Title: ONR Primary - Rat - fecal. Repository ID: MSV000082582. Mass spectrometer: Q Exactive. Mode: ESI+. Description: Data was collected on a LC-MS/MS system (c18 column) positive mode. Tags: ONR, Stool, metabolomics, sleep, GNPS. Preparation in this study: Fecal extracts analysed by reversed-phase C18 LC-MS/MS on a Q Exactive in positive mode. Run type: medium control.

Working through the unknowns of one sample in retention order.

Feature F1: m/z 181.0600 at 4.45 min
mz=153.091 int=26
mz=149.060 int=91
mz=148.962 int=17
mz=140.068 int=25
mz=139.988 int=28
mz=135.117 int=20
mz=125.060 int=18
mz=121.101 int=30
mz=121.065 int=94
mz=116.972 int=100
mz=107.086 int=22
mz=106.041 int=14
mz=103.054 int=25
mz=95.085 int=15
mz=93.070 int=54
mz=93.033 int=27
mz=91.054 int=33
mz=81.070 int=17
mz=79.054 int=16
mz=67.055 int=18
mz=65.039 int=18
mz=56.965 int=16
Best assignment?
Fragments with one fitting formula: 125.060 C7H9O2+, 103.054 C8H7+, 93.033 C6H5O+, 81.070 C6H9+, 79.054 C6H7+, 67.055 C5H7+, 65.039 C5H5+.

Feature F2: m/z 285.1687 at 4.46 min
mz=285.171 int=25 <C15H25O5+ (precursor)>
mz=253.086 int=36
mz=239.179 int=29
mz=225.092 int=15
mz=211.133 int=57 <C12H19O3+ (C3H6O2 lost)>
mz=197.132 int=19
mz=193.122 int=100 <C12H17O2+ (C3H8O3 lost)>
mz=175.112 int=34 <C12H15O+>
mz=157.101 int=27 <C12H13+>
mz=147.117 int=30 <C11H15+>
mz=133.101 int=19 <C10H13+>
mz=119.086 int=22 <C9H11+>
mz=111.080 int=19 <C7H11O+>
mz=105.070 int=20 <C8H9+>
mz=95.049 int=32 <C6H7O+>
mz=91.054 int=17 <C7H7+>
mz=85.028 int=32 <C4H5O2+>
mz=83.086 int=37 <C6H11+>
mz=81.070 int=20 <C6H9+>
mz=81.034 int=75 <C5H5O+>
mz=67.055 int=15 <C5H7+>
mz=57.034 int=16 <C3H5O+>
Annotation?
Ion C15H25O5+, likely [M+H]+ of C15H24O5; structure open. Likely class: Fatty Acyls. Estimated probability 0.72.
Possible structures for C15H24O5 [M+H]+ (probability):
- O=C(CCCCCCCc1ccco1)OCC(O)CO (in silico): 0.11
- CCC=CCC1C(=O)CCC1CC(=O)OCC(O)CO: 0.10
- something else: 0.79

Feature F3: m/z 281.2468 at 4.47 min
mz=281.247 int=63 <C18H33O2+ (precursor)>
mz=263.237 int=27 <C18H31O+ (H2O lost)>
mz=165.127 int=40 <C11H17O+>
mz=149.132 int=20 <C11H17+>
mz=121.101 int=33 <C9H13+>
mz=113.096 int=20 <C7H13O+>
mz=111.080 int=34 <C7H11O+>
mz=109.101 int=56 <C8H13+>
mz=107.086 int=29 <C8H11+>
mz=99.081 int=30 <C6H11O+>
mz=97.065 int=31 <C6H9O+>
mz=95.086 int=99 <C7H11+>
mz=93.070 int=42 <C7H9+>
mz=85.101 int=21 <C6H13+>
mz=83.086 int=31 <C6H11+>
mz=81.070 int=100 <C6H9+>
mz=79.054 int=25 <C6H7+>
mz=71.086 int=33 <C5H11+>
mz=69.070 int=50 <C5H9+>
mz=67.055 int=79 <C5H7+>
mz=55.055 int=26 <C4H7+>
mz=55.018 int=24 <C3H3O+>
What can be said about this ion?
A weak lead: FA 18:1;O, C18H34O3, [M+H-H2O]+. Estimated probability 0.55.

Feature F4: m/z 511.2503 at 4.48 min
mz=511.248 int=100 <C24H40NaO10+ (precursor)>
mz=387.957 int=4
mz=323.147 int=26 <C15H24NaO6+>
mz=314.718 int=3
mz=313.106 int=5
mz=285.112 int=5
mz=267.704 int=3
mz=267.121 int=20 <C12H20NaO5+>
mz=211.094 int=26 <C9H16NaO4+>
mz=181.049 int=4 <C9H9O4+>
mz=167.070 int=20 <C9H11O3+>
mz=151.038 int=4 <C8H7O3+>
mz=137.060 int=18 <C8H9O2+>
mz=125.097 int=4 <C8H13O+>
mz=123.042 int=3 <C5H8NaO2+>
mz=67.054 int=3 <C5H7+>
Identity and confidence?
Tentative composition C24H40NaO10+. Estimated probability 0.65.

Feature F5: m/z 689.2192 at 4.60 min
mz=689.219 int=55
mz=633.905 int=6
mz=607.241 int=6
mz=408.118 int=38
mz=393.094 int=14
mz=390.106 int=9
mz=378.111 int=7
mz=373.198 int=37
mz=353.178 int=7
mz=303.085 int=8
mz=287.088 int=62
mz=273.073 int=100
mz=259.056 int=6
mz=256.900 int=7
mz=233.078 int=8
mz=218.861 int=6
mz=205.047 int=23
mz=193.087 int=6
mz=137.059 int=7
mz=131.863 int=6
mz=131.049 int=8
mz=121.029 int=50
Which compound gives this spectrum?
No confident match or formula.

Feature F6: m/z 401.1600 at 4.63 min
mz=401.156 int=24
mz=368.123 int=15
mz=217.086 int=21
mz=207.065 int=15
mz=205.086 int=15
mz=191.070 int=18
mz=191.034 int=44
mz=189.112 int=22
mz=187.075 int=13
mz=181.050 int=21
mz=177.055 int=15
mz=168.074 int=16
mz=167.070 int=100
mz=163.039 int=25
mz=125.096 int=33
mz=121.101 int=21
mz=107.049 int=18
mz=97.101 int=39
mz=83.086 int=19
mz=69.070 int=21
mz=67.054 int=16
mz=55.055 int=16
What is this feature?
Formula candidates: C22H25O7+ 0.70. Assuming C22H25O7+: fragment formulas: 217.086 C13H13O3+, 207.065 C11H11O4+, 205.086 C12H13O3+, 191.070 C11H11O3+, 191.034 C10H7O4+, 189.112 C9H17O4+, 187.075 C12H11O2+, 181.050 C9H9O4+, 177.055 C10H9O3+, 167.070 C9H11O3+, 163.039 C9H7O3+, 125.096 C8H13O+, 121.101 C9H13+, 107.049 C7H7O+, 97.101 C7H13+, 83.086 C6H11+, 69.070 C5H9+, 67.054 C5H7+, 55.055 C4H7+.

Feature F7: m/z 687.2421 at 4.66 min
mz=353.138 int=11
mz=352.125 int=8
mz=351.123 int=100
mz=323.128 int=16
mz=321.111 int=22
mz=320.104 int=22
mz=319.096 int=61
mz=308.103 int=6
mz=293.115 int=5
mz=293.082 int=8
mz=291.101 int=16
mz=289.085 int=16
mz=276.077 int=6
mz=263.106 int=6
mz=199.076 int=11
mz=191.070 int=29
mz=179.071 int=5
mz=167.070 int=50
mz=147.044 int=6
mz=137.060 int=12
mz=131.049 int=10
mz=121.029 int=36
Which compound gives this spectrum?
Formula candidates: C38H39O12+ 0.85. The first would be C38H38O12 as [M+H]+. Assuming C38H39O12+: assigned ions: 353.138 C21H21O5+, 351.123 C21H19O5+, 323.128 C20H19O4+, 319.096 C20H15O4+, 293.082 C18H13O4+, 291.101 C19H15O3+, 289.085 C19H13O3+, 263.106 C18H15O2+, 199.076 C13H11O2+, 191.070 C11H11O3+, 179.071 C10H11O3+, 167.070 C9H11O3+, 147.044 C9H7O2+, 137.060 C8H9O2+, 131.049 C9H7O+, 121.029 C7H5O2+.

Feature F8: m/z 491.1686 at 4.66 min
mz=353.139 int=23 <C21H21O5+>
mz=352.131 int=7
mz=337.107 int=13 <C20H17O5+>
mz=322.118 int=14
mz=321.112 int=65 <C20H17O4+>
mz=306.088 int=12 <C19H14O4+•>
mz=290.092 int=15
mz=289.086 int=40 <C19H13O3+>
mz=277.085 int=5 <C18H13O3+>
mz=261.091 int=16 <C18H13O2+>
mz=233.096 int=16 <C17H13O+>
mz=227.128 int=5 <C12H19O4+>
mz=199.075 int=21 <C13H11O2+>
mz=191.070 int=43 <C11H11O3+>
mz=167.070 int=100 <C9H11O3+>
mz=161.060 int=6 <C10H9O2+>
mz=140.068 int=5
mz=131.049 int=7 <C9H7O+>
mz=121.029 int=43 <C7H5O2+>
mz=109.101 int=5 <C8H13+>
mz=107.049 int=16 <C7H7O+>
mz=95.086 int=7 <C7H11+>
Best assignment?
Ion C28H27O8+, likely [M+H]+ of C28H26O8; structure open. Likely class: 2-arylbenzofuran flavonoids. Estimated probability 0.72.

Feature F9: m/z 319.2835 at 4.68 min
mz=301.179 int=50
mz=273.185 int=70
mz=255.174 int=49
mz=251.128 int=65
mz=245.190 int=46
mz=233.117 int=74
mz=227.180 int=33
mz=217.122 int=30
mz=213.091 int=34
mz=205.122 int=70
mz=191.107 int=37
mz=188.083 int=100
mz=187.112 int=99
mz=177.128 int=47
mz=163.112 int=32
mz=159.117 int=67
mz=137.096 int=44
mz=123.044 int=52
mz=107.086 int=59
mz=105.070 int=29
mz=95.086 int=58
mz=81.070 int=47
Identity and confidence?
Fragments with one fitting formula: 107.086 C8H11+, 105.070 C8H9+, 95.086 C7H11+, 81.070 C6H9+.

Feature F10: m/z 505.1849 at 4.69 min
mz=384.155 int=10
mz=383.149 int=100 <C22H23O6+>
mz=368.125 int=18 <C21H20O6+•>
mz=353.103 int=8
mz=351.124 int=15
mz=336.096 int=5
mz=335.091 int=6 <C20H15O5+>
mz=323.127 int=11 <C20H19O4+>
mz=319.096 int=10 <C20H15O4+>
mz=308.103 int=6
mz=307.096 int=6 <C19H15O4+>
mz=297.112 int=9 <C18H17O4+>
mz=291.101 int=14 <C19H15O3+>
mz=290.092 int=6
mz=263.106 int=7 <C18H15O2+>
mz=231.101 int=7 <C14H15O3+>
mz=229.086 int=18 <C14H13O3+>
mz=167.069 int=11 <C9H11O3+>
mz=137.060 int=20 <C8H9O2+>
mz=121.028 int=27 <C7H5O2+>
mz=107.049 int=7 <C7H7O+>
mz=105.034 int=19 <C7H5O+>
What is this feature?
Tentative composition C29H29O8+. Estimated probability 0.82.

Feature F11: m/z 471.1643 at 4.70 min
mz=471.163 int=7 <C25H27O9+ (precursor)>
mz=235.060 int=21 <C12H11O5+>
mz=221.081 int=16 <C12H13O4+>
mz=192.074 int=6
mz=191.070 int=100 <C11H11O3+>
mz=181.050 int=18 <C9H9O4+>
mz=178.063 int=3
mz=173.060 int=8 <C11H9O2+>
mz=167.070 int=20 <C9H11O3+>
mz=165.055 int=13 <C9H9O3+>
mz=163.076 int=16 <C10H11O2+>
mz=151.075 int=36 <C9H11O2+>
mz=148.052 int=5
mz=131.049 int=17 <C9H7O+>
mz=107.049 int=6 <C7H7O+>
mz=103.054 int=9 <C8H7+>
Best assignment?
Tentative composition C25H27O9+. Estimated probability 0.51.

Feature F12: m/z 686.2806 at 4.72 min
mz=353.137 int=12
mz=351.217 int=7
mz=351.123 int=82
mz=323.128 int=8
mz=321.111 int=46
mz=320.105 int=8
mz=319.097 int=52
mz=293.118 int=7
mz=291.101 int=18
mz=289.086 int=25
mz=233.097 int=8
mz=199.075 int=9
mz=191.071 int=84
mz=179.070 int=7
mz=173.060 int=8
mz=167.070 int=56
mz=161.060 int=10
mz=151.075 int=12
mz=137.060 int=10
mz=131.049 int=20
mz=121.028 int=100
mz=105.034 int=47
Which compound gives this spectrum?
Fragments with one fitting formula: 167.070 C9H11O3+, 151.075 C9H11O2+. Formula candidates: C35H44NO13+ 0.20.

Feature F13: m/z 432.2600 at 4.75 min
mz=397.223 int=100 <C22H29N4O3+ (H2O + NH3 lost)>
mz=274.216 int=6 <C18H28NO+>
mz=243.122 int=43
mz=229.144 int=60
mz=207.065 int=6 <C11H11O4+>
mz=187.096 int=29 <C9H15O4+>
mz=181.050 int=16
mz=173.117 int=28 <C9H17O3+>
mz=169.086 int=6 <C9H13O3+>
mz=167.069 int=5 <C9H11O3+>
mz=155.107 int=6 <C9H15O2+>
mz=151.076 int=24 <C9H11O2+>
mz=141.091 int=19 <C8H13O2+>
mz=137.060 int=6 <C8H9O2+>
mz=125.097 int=6 <C8H13O+>
mz=123.080 int=83 <C8H11O+>
mz=111.080 int=7 <C7H11O+>
mz=109.101 int=56 <C8H13+>
mz=95.085 int=31 <C7H11+>
mz=81.070 int=26 <C6H9+>
mz=79.055 int=18 <C6H7+>
mz=67.055 int=19 <C5H7+>
Annotation?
Tentative composition C22H34N5O4+. Estimated probability 0.54.

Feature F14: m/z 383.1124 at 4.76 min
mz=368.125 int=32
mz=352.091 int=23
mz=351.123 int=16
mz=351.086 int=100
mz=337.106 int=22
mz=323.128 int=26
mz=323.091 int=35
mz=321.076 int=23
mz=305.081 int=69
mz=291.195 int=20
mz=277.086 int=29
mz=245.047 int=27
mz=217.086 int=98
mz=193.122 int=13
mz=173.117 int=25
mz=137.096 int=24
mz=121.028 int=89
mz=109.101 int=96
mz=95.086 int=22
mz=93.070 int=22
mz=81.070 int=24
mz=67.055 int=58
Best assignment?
Losses from the precursor: CH4O to 351.086, C2H4O2 to 323.091. Formula candidates: C21H19O7+ 0.78. Assuming C21H19O7+: main product ions: 351.086 C20H15O6+, 337.106 C20H17O5+, 323.091 C19H15O5+, 321.076 C19H13O5+, 305.081 C19H13O4+, 277.086 C18H13O3+, 217.086 C13H13O3+, 137.096 C9H13O+, 121.028 C7H5O2+, 95.086 C7H11+, 93.070 C7H9+, 81.070 C6H9+, 67.055 C5H7+.

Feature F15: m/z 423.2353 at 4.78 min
mz=423.235 int=100 <C21H36NaO7+ (precursor)>
mz=405.224 int=4 <C21H34NaO6+ (H2O lost)>
mz=402.793 int=2
mz=364.794 int=2
mz=352.131 int=8
mz=297.132 int=3 <C15H21O6+>
mz=159.117 int=2 <C12H15+>
mz=149.132 int=2 <C11H17+>
mz=137.096 int=2 <C9H13O+>
mz=133.101 int=3 <C10H13+>
mz=131.048 int=3 <C9H7O+>
mz=109.101 int=17 <C8H13+>
mz=107.086 int=4 <C8H11+>
mz=95.085 int=8 <C7H11+>
mz=95.049 int=3 <C6H7O+>
mz=93.070 int=4 <C7H9+>
mz=91.055 int=7 <C7H7+>
mz=83.086 int=2 <C6H11+>
mz=81.070 int=9 <C6H9+>
mz=69.070 int=2 <C5H9+>
mz=67.055 int=16 <C5H7+>
mz=55.055 int=2 <C4H7+>
Identity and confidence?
Tentative composition C21H36NaO7+. Another ion of the same compound would help confirm this. Estimated probability 0.62.

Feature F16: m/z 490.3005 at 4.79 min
mz=455.263 int=67 <C24H39O8+ (H2O + NH3 lost)>
mz=437.253 int=30 <C24H37O7+ (2 H2O + NH3 lost)>
mz=353.139 int=14
mz=265.143 int=40 <C15H21O4+>
mz=245.139 int=49 <C12H21O5+>
mz=229.144 int=39 <C12H21O4+>
mz=227.128 int=100 <C12H19O4+>
mz=211.133 int=58 <C12H19O3+>
mz=193.123 int=43 <C12H17O2+>
mz=189.113 int=38 <C9H17O4+>
mz=167.070 int=29 <C9H11O3+>
mz=163.112 int=33 <C11H15O+>
mz=145.102 int=23 <C11H13+>
mz=125.096 int=52 <C8H13O+>
mz=121.028 int=59 <C7H5O2+>
mz=109.101 int=50 <C8H13+>
mz=107.086 int=28 <C8H11+>
mz=97.101 int=43 <C7H13+>
mz=95.086 int=30 <C7H11+>
mz=81.070 int=14 <C6H9+>
mz=81.034 int=35 <C5H5O+>
mz=67.055 int=14 <C5H7+>
What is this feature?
Tentative composition C24H44NO9+. Estimated probability 0.53.

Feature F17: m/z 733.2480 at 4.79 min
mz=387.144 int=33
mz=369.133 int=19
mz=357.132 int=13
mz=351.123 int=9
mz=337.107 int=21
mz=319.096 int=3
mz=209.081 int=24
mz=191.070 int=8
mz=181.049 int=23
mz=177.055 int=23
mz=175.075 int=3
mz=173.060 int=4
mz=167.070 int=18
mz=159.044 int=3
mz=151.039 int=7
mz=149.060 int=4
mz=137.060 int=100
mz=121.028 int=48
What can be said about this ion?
Formula candidates: C39H41O14+ 0.75; C27H45N2O21+ 0.19. The first would be C39H40O14 as [M+H]+. Assuming C39H41O14+: main product ions: 387.144 C21H23O7+, 369.133 C21H21O6+, 357.132 C20H21O6+, 351.123 C21H19O5+, 337.107 C20H17O5+, 209.081 C11H13O4+, 191.070 C11H11O3+, 181.049 C9H9O4+, 177.055 C10H9O3+, 167.070 C9H11O3+, 151.039 C8H7O3+, 137.060 C8H9O2+, 121.028 C7H5O2+.

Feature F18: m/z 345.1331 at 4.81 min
mz=345.132 int=21 <C19H21O6+ (precursor)>
mz=314.113 int=16
mz=313.107 int=71 <C18H17O5+ (CH4O lost)>
mz=299.092 int=5 <C17H15O5+ (C2H6O lost)>
mz=295.096 int=12 <C18H15O4+ (CH6O2 lost)>
mz=291.196 int=4
mz=285.112 int=8 <C17H17O4+ (C2H4O2 lost)>
mz=284.103 int=3
mz=281.080 int=3
mz=267.103 int=5
mz=253.085 int=8 <C16H13O3+ (C3H8O3 lost)>
mz=225.091 int=5 <C15H13O2+>
mz=191.070 int=25 <C11H11O3+>
mz=181.050 int=15 <C9H9O4+>
mz=167.070 int=4
mz=137.060 int=4
mz=131.049 int=16 <C9H7O+>
mz=122.032 int=4
mz=121.028 int=100 <C7H5O2+>
mz=107.085 int=3
mz=95.086 int=3
Which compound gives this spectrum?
Tentative composition C19H21O6+. Estimated probability 0.59.

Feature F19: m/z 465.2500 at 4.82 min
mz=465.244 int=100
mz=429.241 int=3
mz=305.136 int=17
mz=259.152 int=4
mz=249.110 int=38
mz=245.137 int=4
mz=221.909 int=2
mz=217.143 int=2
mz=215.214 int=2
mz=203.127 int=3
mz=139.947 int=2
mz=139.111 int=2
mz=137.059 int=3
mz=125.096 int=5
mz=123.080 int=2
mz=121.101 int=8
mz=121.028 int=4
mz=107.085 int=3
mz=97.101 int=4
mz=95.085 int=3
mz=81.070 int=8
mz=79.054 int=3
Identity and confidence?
Fragments with one fitting formula: 139.111 C9H15O+, 125.096 C8H13O+, 121.101 C9H13+, 107.085 C8H11+, 97.101 C7H13+, 95.085 C7H11+, 81.070 C6H9+, 79.054 C6H7+.

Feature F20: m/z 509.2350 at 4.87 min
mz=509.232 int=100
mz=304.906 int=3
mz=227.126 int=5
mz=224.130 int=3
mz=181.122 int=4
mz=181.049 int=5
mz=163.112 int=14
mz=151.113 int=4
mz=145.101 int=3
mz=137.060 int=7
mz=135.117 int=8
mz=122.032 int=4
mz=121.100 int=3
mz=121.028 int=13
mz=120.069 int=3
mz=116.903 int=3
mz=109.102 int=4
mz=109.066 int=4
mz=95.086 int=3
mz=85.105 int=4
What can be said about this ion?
Fragments with one fitting formula: 163.112 C11H15O+, 145.101 C11H13+, 137.060 C8H9O2+, 135.117 C10H15+, 109.102 C8H13+, 95.086 C7H11+.

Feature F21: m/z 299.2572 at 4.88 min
mz=253.195 int=40
mz=253.159 int=100
mz=211.148 int=29
mz=211.112 int=25
mz=167.143 int=64 <C11H19O+>
mz=149.132 int=37 <C11H17+>
mz=141.127 int=78 <C9H17O+>
mz=133.101 int=27 <C10H13+>
mz=127.112 int=35 <C8H15O+>
mz=121.101 int=26 <C9H13+>
mz=109.101 int=53 <C8H13+>
mz=107.086 int=39 <C8H11+>
mz=99.080 int=26 <C6H11O+>
mz=95.086 int=61 <C7H11+>
mz=93.070 int=36 <C7H9+>
mz=83.086 int=21 <C6H11+>
mz=83.049 int=28 <C5H7O+>
mz=81.070 int=55 <C6H9+>
mz=71.086 int=28 <C5H11+>
mz=71.049 int=22 <C4H7O+>
mz=69.070 int=30 <C5H9+>
mz=67.055 int=45 <C5H7+>
What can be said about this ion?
Ion C18H35O3+, likely [M+H]+ of C18H34O3; structure open. Estimated probability 0.86.

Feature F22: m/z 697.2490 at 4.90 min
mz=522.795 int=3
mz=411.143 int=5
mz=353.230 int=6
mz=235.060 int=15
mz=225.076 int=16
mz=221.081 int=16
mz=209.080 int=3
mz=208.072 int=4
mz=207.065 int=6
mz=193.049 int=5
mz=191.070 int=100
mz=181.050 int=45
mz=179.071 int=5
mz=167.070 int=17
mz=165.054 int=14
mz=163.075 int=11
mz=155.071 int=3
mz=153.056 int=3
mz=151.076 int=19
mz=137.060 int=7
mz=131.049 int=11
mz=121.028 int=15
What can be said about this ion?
Fragments with one fitting formula: 167.070 C9H11O3+, 151.076 C9H11O2+. Formula candidates: C37H37N4O10+ 0.14.
